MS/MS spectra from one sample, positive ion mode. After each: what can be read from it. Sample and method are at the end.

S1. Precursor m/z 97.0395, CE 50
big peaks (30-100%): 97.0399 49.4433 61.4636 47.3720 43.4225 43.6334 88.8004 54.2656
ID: Ion formula probably C4H5N2O+. This ion alone may not settle the call. Eluted at 17.5 min.

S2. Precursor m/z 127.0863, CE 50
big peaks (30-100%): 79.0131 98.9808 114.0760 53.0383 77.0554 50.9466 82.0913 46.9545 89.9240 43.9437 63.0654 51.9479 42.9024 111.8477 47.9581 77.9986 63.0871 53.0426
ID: Ion formula probably C6H11N2O+. This ion alone may not settle the call. Some main peaks are unassigned, so the spectrum may be mixed. Eluted at 17.4 min.

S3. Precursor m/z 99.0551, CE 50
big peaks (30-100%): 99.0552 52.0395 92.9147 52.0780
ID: Ion formula probably C4H7N2O+. May be an in-source fragment. Some main peaks are unassigned, so the spectrum may be mixed. Eluted at 17.4 min.

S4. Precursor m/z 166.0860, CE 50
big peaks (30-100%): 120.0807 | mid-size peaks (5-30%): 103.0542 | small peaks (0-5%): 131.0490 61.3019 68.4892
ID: Precursor loses CH2O2 to 120.0807. Best structure, with high confidence: Phenylalanine, NC(Cc1ccccc1)C(=O)O (C9H11NO2, [M+H]+). Likely class: Carboxylic acids and derivatives. Eluted at 17.5 min.
Chance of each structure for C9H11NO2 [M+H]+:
- Phenylalanine, NC(Cc1ccccc1)C(=O)O: 0.95
- other: 0.05

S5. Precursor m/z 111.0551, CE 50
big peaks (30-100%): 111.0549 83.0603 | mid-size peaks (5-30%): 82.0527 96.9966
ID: Precursor loses CO to 83.0603. Ion C5H7N2O+, likely [M+H]+ of C5H6N2O; structure open. Eluted at 17.4 min.
Chance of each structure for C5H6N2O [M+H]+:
- Imidazole-4-acetaldehyde, O=CCc1c[nH]cn1: 0.16
- other: 0.84

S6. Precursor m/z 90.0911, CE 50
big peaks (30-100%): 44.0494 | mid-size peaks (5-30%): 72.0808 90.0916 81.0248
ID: Precursor loses C2H6O to 44.0494. Ion C4H12NO+, likely [M+H]+ of C4H11NO; structure open. The spectrum may be mixed. Eluted at 17.4 min.
Chance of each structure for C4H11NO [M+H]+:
- Dimethylethanolamine, CN(C)CCO: 0.30
- 2-(ethylamino)ethanol, CCNCCO: 0.06
- other: 0.64

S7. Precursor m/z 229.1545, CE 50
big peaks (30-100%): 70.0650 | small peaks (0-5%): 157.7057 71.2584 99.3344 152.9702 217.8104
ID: Ion formula probably C11H21N2O3+. Eluted at 17.4 min.

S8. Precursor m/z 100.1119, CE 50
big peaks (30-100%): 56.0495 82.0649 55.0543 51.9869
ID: Precursor loses C2H7N to 55.0543. Ion C6H14N+, likely [M+H]+ of C6H13N; structure open. The spectrum may be mixed. Eluted at 17.4 min.
Chance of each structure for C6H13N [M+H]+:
- Hexamethyleneimine, C1CCCNCC1: 0.32
- 4-Methylpiperidine, CC1CCNCC1: 0.19
- 2-ethyl-3-methylcyclopropan-1-amine, CCC1C(C)C1N: 0.04
- other: 0.45

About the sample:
Acquired on: Thermo Orbitrap Exploris 240
This injection: run type: blank; material: Bacterial cells
Study: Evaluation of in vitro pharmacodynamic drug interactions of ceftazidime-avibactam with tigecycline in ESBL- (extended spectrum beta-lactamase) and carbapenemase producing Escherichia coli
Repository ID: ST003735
